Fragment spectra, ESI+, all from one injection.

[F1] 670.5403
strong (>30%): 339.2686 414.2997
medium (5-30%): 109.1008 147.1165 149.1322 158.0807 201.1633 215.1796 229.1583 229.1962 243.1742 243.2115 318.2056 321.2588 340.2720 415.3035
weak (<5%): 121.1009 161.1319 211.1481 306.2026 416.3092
[M+H-H2O]+ of C42H73NO6; a weak lead is CCCCCCCCCCCCCCCC(=O)OC1CCC2(C)C(CCC3C2CC(O)C2(C)C(C(C)CCC(=O)NCC(=O)O)CCC32)C1 or something close to it. Retention time: 599 s.
Peak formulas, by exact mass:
m/z 109.1008 C8H13+
m/z 121.1009 C9H13+
m/z 147.1165 C11H15+
m/z 149.1322 C11H17+
m/z 158.0807 C7H12NO3+
m/z 161.1319 C12H17+
m/z 201.1633 C15H21+
m/z 211.1481 C16H19+
m/z 215.1796 C16H23+
m/z 229.1583 C16H21O+
m/z 243.1742 C17H23O+
m/z 318.2056 C19H28NO3+
m/z 414.2997 C26H40NO3+
Structure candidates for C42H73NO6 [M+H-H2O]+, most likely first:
CCCCCCCCCCCCCCCC(=O)OC1CCC2(C)C(CCC3C2CC(O)C2(C)C(C(C)CCC(=O)NCC(=O)O)CCC32)C1, p=56%
none of these, p=44%

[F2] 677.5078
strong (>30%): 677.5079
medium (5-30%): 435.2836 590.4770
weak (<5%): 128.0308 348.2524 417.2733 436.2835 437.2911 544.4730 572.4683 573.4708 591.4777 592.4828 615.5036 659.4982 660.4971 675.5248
Ion C37H70N2NaO7+, likely [M+Na]+ of C37H70N2O7; structure open. Retention time: 600 s.

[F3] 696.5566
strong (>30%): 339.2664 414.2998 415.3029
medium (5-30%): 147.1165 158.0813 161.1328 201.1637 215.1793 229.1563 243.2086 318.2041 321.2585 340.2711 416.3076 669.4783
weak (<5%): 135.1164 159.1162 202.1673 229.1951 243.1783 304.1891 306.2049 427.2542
Tentative composition C44H74NO5+. Retention time: 600 s.
Peak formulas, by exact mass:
m/z 135.1164 C10H15+
m/z 147.1165 C11H15+
m/z 158.0813 C7H12NO3+
m/z 159.1162 C12H15+
m/z 161.1328 C12H17+
m/z 201.1637 C15H21+
m/z 215.1793 C16H23+
m/z 229.1951 C17H25+
m/z 304.1891 C18H26NO3+
m/z 306.2049 C18H28NO3+
m/z 339.2664 C24H35O+
m/z 414.2998 C26H40NO3+

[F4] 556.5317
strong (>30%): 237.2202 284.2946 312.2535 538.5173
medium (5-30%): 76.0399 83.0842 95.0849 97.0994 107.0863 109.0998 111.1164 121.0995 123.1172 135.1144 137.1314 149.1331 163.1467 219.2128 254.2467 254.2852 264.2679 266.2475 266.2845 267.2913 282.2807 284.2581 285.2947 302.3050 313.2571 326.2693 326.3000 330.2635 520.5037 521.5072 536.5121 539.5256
Tentative composition C34H70NO4+. Retention time: 607 s.
Peak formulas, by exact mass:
m/z 76.0399 C2H6NO2+
m/z 95.0849 C7H11+
m/z 111.1164 C8H15+
m/z 123.1172 C9H15+
m/z 137.1314 C10H17+
m/z 163.1467 C12H19+
m/z 237.2202 C16H29O+
m/z 254.2467 C16H32NO+
m/z 264.2679 C18H34N+
m/z 266.2475 C17H32NO+
m/z 266.2845 C18H36N+
m/z 284.2581 C17H34NO2+
m/z 284.2946 C18H38NO+
m/z 302.3050 C18H40NO2+
m/z 330.2635 C18H36NO4+
m/z 538.5173 C34H68NO3+

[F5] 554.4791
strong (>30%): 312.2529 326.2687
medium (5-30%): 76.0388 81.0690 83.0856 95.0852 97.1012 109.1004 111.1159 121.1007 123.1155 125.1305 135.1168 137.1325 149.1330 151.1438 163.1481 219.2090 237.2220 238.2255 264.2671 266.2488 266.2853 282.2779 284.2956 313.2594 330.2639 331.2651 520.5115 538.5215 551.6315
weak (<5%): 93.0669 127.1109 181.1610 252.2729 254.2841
[M+H]+ of C33H63NO5; a weak lead is CC(C)CCCCCCCCCCCC(=O)OC(CCCCCCCCCCC(C)C)CC(=O)NCC(=O)O or something close to it. Class: Carboxylic acids and derivatives. Retention time: 608 s.
Peak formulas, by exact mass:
m/z 76.0388 C2H6NO2+
m/z 81.0690 C6H9+
m/z 83.0856 C6H11+
m/z 95.0852 C7H11+
m/z 97.1012 C7H13+
m/z 109.1004 C8H13+
m/z 111.1159 C8H15+
m/z 121.1007 C9H13+
m/z 123.1155 C9H15+
m/z 127.1109 C8H15O+
m/z 135.1168 C10H15+
m/z 137.1325 C10H17+
m/z 149.1330 C11H17+
m/z 163.1481 C12H19+
m/z 254.2841 C17H36N+
m/z 264.2671 C18H34N+
m/z 282.2779 C18H36NO+
m/z 312.2529 C18H34NO3+
m/z 326.2687 C19H36NO3+
m/z 330.2639 C18H36NO4+
Structure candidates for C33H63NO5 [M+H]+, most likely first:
CC(C)CCCCCCCCCCCC(=O)OC(CCCCCCCCCCC(C)C)CC(=O)NCC(=O)O, p=10%
Topostin B-553, CCCCCCCCCCCCCC(CC(=O)NCC(=O)O)OC(=O)CCCCCCCCCCCC(C)C, p=8%
none of these, p=82%

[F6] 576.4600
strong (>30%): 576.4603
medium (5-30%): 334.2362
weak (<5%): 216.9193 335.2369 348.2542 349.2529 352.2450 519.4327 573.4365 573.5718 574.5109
The ion is C33H63NNaO5+. A better scan would help confirm this. Retention time: 610 s.

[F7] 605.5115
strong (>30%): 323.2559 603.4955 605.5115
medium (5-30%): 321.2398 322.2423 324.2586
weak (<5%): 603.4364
Ion C36H70NaO5+, likely [M+Na]+ of C36H70O5; structure open. Class: Fatty Acyls. Another ion of the same compound would help confirm this. Retention time: 611 s.
Peak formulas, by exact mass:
m/z 321.2398 C18H34NaO3+
m/z 323.2559 C18H36NaO3+
m/z 605.5115 precursor

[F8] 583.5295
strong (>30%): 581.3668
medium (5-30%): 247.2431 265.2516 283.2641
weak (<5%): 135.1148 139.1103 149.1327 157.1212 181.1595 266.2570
The ion is C36H71O5+. A better scan would help confirm this. Some main peaks are unassigned, so the spectrum may be mixed. Retention time: 611 s.

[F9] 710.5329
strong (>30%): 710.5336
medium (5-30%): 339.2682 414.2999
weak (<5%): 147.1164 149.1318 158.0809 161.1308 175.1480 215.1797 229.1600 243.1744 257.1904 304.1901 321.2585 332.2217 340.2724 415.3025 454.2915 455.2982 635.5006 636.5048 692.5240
Ion C42H73NNaO6+, likely [M+Na]+ of C42H73NO6; structure open. Class: Steroids and steroid derivatives. Another ion of the same compound would help confirm this. Retention time: 613 s.
Peak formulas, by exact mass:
m/z 147.1164 C11H15+
m/z 149.1318 C11H17+
m/z 158.0809 C7H12NO3+
m/z 175.1480 C13H19+
m/z 215.1797 C16H23+
m/z 243.1744 C17H23O+
m/z 304.1901 C18H26NO3+
m/z 332.2217 C20H30NO3+
m/z 339.2682 C24H35O+
m/z 414.2999 C26H40NO3+
m/z 454.2915 C26H41NNaO4+
m/z 710.5336 precursor

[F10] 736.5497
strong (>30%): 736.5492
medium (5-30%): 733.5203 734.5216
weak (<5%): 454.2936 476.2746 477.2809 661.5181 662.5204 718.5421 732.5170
Tentative composition C44H75NNaO6+. A better scan would help confirm this. Retention time: 613 s.

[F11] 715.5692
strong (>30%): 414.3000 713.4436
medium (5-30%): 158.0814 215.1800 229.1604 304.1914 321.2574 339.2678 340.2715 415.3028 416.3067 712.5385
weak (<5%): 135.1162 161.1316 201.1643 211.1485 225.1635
Ion C44H76NO6+, likely [M+H]+ of C44H75NO6; structure open. Class: Steroids and steroid derivatives. What was isolated is the M+1 isotope of that ion. Retention time: 615 s.

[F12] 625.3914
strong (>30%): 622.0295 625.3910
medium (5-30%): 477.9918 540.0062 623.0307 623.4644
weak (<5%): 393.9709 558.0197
Tentative composition C32H58NaO10+. Another ion of the same compound would help confirm this. Some main peaks are unassigned, so the spectrum may be mixed. Retention time: 617 s.

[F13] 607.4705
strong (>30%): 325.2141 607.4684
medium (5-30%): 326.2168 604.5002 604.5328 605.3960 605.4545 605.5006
[M+Na]+ of C38H64O4; a weak lead is CCC=CCC=CCC=CCC=CCC=CCCCC(=O)OC(CCCCCCCCC)CCCCCCCC(=O)O or something close to it. Retention time: 630 s.
Peak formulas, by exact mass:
m/z 325.2141 C20H30NaO2+
m/z 607.4684 precursor
Structure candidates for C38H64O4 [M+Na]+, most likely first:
CCC=CCC=CCC=CCC=CCC=CCCCC(=O)OC(CCCCCCCCC)CCCCCCCC(=O)O, p=10%
CCC=CCC=CCC=CCC=CCC=CCCCC(=O)OC(CCCCCC)CCCCCCCCCCC(=O)O, p=7%
CCC=CCC=CCC=CCC=CCC=CCCCC(=O)OC(CCCCCCCC)CCCCCCCCC(=O)O, p=5%
CCC=CCC=CCC=CCC=CCC=CCCCC(=O)OC(CCCCCCCCCC)CCCCCCC(=O)O, p=4%
CCC=CCC=CCC=CCC=CCC=CCCCC(=O)OC(CCCCCCCCCCC)CCCCCC(=O)O, p=4%
none of these, p=70%

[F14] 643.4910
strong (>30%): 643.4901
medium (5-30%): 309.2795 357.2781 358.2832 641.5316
Tentative composition C38H68NaO6+. A better scan would help confirm this. Retention time: 633 s.
Peak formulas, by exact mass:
m/z 357.2781 C24H37O2+
m/z 643.4901 precursor

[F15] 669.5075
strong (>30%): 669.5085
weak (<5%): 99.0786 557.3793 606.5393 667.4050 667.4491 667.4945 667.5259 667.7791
Likely inorganic or metal-containing ion. A better scan would help confirm this. Retention time: 634 s.

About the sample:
Species: Homo sapiens
Mass spectrometer: maXis
Study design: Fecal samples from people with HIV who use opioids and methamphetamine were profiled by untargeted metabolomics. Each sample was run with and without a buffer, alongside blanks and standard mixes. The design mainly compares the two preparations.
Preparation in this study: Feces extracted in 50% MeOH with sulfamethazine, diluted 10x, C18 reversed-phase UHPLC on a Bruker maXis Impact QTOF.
Material: feces
Treatment: no buffer
Extract: 50% methanol
Method: C18 RP-UHPLC, Bruker maXis Impact
Clinical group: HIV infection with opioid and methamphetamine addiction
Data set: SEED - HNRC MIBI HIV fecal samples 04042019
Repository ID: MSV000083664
